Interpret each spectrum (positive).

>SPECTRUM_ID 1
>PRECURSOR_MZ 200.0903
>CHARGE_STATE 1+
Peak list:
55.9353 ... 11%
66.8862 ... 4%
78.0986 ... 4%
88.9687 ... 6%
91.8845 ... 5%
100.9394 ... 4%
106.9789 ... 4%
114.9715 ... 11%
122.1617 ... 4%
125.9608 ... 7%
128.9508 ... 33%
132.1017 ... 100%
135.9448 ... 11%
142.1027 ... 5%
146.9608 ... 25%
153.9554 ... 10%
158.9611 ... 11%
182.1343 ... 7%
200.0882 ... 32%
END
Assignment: Reads as inorganic or metal-containing ion. Retention time: 2.1 min.

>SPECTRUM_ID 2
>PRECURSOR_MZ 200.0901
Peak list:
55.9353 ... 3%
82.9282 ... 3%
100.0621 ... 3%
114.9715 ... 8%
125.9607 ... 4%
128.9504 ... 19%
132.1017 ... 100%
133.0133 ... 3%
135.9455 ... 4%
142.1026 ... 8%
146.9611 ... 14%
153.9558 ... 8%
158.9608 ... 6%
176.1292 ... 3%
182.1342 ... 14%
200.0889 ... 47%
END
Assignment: Reads as inorganic or metal-containing ion. Retention time: 2.9 min.

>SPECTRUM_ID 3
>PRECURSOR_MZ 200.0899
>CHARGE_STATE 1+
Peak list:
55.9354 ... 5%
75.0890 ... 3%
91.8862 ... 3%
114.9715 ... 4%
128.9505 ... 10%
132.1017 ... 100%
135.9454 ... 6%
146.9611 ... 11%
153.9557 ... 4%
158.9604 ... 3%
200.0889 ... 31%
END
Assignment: Reads as inorganic or metal-containing ion. A better scan would help confirm this. Retention time: 5.0 min.

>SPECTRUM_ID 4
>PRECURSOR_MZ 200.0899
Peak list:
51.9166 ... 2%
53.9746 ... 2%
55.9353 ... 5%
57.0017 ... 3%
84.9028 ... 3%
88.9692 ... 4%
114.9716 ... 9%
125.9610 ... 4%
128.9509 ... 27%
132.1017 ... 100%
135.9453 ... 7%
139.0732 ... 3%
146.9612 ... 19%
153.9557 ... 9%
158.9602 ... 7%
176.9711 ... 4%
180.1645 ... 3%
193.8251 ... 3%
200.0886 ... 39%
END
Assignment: Reads as inorganic or metal-containing ion. Retention time: 6.8 min.

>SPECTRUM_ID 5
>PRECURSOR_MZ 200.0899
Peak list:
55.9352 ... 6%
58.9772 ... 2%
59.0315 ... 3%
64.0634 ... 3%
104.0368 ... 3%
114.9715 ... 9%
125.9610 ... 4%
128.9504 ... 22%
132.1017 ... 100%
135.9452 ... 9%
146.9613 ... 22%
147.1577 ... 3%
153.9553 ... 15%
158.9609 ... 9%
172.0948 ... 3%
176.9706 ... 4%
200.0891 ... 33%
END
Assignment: Reads as inorganic or metal-containing ion. Retention time: 7.7 min.

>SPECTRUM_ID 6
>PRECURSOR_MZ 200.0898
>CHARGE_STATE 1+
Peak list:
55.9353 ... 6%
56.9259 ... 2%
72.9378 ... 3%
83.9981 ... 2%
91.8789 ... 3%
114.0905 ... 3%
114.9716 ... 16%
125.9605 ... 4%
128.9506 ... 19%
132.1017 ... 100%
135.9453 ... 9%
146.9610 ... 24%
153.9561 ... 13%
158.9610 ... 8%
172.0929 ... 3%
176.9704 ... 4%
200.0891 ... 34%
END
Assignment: Reads as inorganic or metal-containing ion. Retention time: 8.7 min.

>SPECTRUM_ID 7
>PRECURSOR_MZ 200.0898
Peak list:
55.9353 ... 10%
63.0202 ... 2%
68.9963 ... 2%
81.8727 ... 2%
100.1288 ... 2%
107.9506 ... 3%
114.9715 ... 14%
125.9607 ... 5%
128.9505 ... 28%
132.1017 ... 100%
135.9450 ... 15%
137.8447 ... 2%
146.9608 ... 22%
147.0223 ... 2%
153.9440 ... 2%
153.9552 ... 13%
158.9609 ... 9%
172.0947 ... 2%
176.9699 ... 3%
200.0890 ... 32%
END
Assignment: Reads as inorganic or metal-containing ion. Retention time: 9.3 min.

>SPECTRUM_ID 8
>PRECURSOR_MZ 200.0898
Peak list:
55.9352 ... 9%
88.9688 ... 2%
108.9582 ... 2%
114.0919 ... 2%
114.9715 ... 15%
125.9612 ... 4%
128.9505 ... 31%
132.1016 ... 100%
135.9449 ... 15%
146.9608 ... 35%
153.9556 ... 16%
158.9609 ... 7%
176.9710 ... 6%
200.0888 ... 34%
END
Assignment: Reads as inorganic or metal-containing ion. Retention time: 10.7 min.

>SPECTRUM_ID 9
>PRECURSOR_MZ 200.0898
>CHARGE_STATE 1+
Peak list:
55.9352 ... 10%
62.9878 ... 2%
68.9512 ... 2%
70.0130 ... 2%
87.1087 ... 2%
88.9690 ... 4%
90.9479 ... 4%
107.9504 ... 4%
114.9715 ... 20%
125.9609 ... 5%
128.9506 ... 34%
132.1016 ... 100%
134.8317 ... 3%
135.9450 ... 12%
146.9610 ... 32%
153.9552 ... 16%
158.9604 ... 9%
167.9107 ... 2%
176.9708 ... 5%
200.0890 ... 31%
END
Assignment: Reads as inorganic or metal-containing ion. Retention time: 11.7 min.

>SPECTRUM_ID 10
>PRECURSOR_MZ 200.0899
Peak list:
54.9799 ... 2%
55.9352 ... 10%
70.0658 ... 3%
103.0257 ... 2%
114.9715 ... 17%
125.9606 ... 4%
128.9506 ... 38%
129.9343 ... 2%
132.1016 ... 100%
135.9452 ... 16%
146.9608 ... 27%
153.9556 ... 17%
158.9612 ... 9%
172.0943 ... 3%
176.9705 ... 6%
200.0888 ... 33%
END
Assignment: Reads as inorganic or metal-containing ion. Retention time: 12.4 min.

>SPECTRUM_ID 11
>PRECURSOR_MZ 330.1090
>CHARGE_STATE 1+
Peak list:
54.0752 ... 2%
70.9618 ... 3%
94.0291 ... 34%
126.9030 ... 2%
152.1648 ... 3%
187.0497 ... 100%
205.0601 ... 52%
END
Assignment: Tentative formulas, best first: C16H16N3O5+, score 0.42. Retention time: 12.5 min.

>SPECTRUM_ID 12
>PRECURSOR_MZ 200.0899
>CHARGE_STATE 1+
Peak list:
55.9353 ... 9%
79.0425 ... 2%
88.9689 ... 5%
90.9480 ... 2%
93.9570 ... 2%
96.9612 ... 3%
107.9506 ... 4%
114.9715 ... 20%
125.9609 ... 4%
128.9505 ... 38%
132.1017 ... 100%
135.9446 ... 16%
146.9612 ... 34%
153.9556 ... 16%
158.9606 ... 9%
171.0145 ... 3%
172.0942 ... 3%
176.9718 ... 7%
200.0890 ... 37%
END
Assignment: Reads as inorganic or metal-containing ion. Retention time: 12.8 min.

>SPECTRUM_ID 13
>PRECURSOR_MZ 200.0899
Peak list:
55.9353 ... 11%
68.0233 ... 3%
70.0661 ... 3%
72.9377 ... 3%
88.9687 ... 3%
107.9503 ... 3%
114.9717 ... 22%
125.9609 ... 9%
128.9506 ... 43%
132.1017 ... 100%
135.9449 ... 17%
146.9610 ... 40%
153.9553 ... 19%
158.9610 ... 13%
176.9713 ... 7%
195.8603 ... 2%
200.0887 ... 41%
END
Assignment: Reads as inorganic or metal-containing ion. Retention time: 13.7 min.

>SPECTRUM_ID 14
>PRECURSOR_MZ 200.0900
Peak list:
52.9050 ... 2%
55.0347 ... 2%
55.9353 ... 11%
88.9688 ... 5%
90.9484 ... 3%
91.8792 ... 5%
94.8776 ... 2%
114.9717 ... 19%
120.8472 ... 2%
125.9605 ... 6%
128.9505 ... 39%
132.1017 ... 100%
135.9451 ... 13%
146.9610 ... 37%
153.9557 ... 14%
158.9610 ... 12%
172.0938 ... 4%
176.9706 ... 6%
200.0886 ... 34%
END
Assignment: Reads as inorganic or metal-containing ion. Retention time: 14.4 min.

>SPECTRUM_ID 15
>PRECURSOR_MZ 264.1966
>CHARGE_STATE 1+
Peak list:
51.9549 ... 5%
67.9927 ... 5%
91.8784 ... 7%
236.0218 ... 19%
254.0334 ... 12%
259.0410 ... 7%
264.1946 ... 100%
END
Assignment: Tentative composition C16H26NO2+. Retention time: 14.9 min.

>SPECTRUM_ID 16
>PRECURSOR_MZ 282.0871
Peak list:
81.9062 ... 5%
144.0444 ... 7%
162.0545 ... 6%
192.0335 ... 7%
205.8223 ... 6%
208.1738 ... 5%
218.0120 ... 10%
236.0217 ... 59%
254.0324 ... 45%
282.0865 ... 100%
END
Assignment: Reads as metal adduct ion. Retention time: 15.2 min.

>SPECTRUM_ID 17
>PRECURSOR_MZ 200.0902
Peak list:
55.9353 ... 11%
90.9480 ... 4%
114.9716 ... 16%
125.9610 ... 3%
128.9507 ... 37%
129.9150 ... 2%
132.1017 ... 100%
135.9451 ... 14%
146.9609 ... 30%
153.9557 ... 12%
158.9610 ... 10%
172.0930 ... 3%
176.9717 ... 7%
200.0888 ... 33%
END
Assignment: Reads as inorganic or metal-containing ion. Retention time: 15.4 min.

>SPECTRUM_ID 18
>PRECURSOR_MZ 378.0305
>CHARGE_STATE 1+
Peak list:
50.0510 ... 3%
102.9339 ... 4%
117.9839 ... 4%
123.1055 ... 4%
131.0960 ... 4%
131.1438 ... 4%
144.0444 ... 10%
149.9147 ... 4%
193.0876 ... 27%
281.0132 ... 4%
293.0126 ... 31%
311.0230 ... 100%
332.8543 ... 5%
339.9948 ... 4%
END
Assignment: Tentative formulas, best first: C18H14Cl2NO4+, score 0.13. Retention time: 15.6 min.

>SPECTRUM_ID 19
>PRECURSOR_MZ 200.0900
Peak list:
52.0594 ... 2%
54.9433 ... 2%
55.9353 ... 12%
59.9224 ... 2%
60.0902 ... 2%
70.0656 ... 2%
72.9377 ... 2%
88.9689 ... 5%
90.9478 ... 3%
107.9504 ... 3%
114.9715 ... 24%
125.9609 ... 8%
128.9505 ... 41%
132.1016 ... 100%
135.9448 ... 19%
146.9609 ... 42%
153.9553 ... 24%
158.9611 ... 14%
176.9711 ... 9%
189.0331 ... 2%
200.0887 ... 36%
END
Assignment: Reads as inorganic or metal-containing ion. Retention time: 16.1 min.

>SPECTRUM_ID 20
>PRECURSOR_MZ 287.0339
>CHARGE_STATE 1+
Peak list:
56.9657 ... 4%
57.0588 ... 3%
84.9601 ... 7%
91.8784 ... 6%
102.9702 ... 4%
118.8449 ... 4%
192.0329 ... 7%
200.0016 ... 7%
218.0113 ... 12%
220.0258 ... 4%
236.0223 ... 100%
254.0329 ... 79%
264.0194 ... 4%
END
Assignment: Tentative formulas, best first: C10H11N2O6S+, score 0.59. The first would be C10H10N2O6S as [M+H]+. Under C10H11N2O6S+: fragments: 218.0113 C7H8NO5S+, 200.0016 C7H6NO4S+. Retention time: 16.9 min.

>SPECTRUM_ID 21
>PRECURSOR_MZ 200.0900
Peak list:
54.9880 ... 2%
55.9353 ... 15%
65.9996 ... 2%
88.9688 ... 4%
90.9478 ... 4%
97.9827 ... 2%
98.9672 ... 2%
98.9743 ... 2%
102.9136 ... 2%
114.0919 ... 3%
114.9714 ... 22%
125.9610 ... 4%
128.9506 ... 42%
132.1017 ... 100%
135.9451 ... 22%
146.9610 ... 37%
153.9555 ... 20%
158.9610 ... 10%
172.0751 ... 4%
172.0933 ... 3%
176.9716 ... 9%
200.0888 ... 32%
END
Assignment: Reads as inorganic or metal-containing ion. Retention time: 17.5 min.

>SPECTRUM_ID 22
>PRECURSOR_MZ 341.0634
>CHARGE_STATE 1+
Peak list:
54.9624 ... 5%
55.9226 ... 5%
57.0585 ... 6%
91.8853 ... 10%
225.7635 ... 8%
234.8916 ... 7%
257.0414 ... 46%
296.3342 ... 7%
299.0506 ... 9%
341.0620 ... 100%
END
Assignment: Tentative composition C16H14NaO7+. Retention time: 18.2 min.
Fragment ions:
  257.0414 C12H10NaO5+
  299.0506 C14H12NaO6+
  341.0620 precursor

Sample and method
Source: Streptomyces coelicolor
MS platform: Diones UltiMate 3000
Preparation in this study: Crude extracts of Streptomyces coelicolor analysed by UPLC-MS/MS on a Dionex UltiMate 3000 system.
Dataset: Streptomyces data August 2019
